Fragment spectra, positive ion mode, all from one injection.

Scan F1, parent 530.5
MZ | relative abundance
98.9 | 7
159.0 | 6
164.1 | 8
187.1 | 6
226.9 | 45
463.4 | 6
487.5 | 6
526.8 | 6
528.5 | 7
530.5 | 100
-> Tentative composition C34H69NNaO+. This ion alone may not settle the call. RT 11.8 min.

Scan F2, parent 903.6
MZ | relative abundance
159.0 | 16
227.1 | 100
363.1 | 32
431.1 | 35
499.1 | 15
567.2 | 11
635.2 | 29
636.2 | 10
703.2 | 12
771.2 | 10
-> [M+H]+ of C55H74N4O7; a weak lead is C=Cc1c(C)c2cc3nc(c4c5nc(cc6[nH]c(cc1[nH]2)c(C)c6CC)C(C)=C5C(=O)OC4(O)C(=O)OC)C(CCC(=O)OCC=C(C)CCCC(C)CCCC(C)CCCC(C)C)C3C or something close to it. This scan alone may not settle the call. Estimated probability 0.57. RT 12.0 min.
Ranked candidates for C55H74N4O7 [M+H]+: 0.57 C=Cc1c(C)c2cc3nc(c4c5nc(cc6[nH]c(cc1[nH]2)c(C)c6CC)C(C)=C5C(=O)OC4(O)C(=O)OC)C(CCC(=O)OCC=C(C)CCCC(C)CCCC(C)CCCC(C)C)C3C; 0.43 other

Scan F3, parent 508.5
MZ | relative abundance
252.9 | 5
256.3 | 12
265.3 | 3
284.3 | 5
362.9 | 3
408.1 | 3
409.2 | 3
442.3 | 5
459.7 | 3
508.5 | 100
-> Tentative composition C34H70NO+. This scan alone may not settle the call. RT 11.7 min.

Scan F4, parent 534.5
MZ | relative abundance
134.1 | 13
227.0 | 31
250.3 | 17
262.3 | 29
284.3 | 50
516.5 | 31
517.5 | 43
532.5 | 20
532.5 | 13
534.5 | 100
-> Tentative composition C34H64NO3+. This scan alone may not settle the call. RT 12.2 min.

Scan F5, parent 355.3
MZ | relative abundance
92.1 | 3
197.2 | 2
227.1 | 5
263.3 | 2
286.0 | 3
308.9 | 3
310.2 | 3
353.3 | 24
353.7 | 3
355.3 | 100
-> Tentative composition C19H40NaO4+. This ion alone may not settle the call. RT 6.6 min.

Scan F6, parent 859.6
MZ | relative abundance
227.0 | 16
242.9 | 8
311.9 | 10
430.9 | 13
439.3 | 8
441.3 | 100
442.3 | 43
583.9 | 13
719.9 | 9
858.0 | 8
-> Ion formula C52H84NaO8+; adduct and structure open. This scan alone may not settle the call. Estimated probability 0.91. RT 10.7 min.

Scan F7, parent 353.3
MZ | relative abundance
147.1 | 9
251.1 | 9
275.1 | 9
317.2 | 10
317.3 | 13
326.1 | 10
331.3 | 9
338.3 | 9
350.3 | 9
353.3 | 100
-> Tentative composition C19H38NaO4+. This ion alone may not settle the call. RT 8.1 min.

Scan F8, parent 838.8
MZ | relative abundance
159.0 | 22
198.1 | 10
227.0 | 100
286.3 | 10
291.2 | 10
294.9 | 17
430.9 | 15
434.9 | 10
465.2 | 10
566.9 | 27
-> Reads as salt cluster ion (C12H8O20F6Na11+). This scan alone may not settle the call. Estimated probability 0.81. RT 10.2 min.

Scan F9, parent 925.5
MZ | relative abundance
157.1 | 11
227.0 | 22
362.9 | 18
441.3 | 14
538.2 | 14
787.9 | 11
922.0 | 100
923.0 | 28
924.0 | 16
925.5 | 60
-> Tentative composition C55H74N4NaO7+. This ion alone may not settle the call. RT 12.5 min.

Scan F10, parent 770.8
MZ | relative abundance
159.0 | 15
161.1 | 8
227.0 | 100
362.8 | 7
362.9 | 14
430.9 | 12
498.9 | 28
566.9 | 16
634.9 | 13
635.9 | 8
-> Reads as salt cluster ion (C11H7O18F6Na10+). This scan alone may not settle the call. Estimated probability 0.88. RT 10.9 min.

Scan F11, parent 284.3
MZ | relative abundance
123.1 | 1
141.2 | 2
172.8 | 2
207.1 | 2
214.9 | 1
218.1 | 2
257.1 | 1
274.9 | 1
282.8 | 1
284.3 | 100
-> Tentative composition C18H38NO+. This scan alone may not settle the call. RT 9.1 min.

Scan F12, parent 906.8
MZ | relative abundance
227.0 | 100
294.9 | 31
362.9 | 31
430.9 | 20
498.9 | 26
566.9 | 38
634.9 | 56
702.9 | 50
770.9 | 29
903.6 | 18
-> Reads as salt cluster ion (C13H13O26Na14+). Estimated probability 0.64. RT 12.4 min.

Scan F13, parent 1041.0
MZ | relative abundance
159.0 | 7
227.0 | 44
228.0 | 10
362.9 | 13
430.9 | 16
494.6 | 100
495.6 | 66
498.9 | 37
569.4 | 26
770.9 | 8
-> Tentative composition C67H126NO6+. RT 10.5 min.

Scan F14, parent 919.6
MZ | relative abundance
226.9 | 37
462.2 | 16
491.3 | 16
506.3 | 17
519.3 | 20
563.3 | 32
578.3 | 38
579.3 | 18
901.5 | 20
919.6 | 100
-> Tentative composition C47H85O13P2+. This scan alone may not settle the call. RT 11.9 min.

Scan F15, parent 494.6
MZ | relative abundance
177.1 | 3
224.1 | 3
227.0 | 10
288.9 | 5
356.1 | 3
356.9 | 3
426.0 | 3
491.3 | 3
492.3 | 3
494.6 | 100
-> Tentative composition C34H72N+. This scan alone may not settle the call. RT 9.1 min.

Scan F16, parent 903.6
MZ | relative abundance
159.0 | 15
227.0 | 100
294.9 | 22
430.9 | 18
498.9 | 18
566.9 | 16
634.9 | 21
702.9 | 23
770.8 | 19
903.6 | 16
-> Tentative composition C55H75N4O7+. This scan alone may not settle the call. RT 12.2 min.

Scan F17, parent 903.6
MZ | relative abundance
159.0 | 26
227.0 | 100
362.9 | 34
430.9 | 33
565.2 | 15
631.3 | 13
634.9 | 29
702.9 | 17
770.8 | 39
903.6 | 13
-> Tentative composition C55H75N4O7+. This scan alone may not settle the call. RT 12.3 min.

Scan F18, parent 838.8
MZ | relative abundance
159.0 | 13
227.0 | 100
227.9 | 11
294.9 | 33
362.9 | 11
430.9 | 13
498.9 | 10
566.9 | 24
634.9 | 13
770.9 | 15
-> Reads as salt cluster ion (C12H8O20F6Na11+). This scan alone may not settle the call. Estimated probability 0.90. RT 10.7 min.

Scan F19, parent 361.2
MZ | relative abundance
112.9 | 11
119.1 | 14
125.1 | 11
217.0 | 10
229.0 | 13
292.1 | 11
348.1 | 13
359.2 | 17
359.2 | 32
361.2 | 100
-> Tentative composition C20H34NaO4+. This scan alone may not settle the call. RT 5.3 min.

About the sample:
Organism: Cyanobacteria
Acquired on: maXis
Preparation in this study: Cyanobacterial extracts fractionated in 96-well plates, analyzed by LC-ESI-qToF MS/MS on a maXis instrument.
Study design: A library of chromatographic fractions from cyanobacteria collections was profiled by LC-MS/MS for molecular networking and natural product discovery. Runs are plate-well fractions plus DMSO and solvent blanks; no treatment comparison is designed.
Sample metadata: method: LC-ESI-qToF MS/MS, maXis
Study: Cyanobacteria
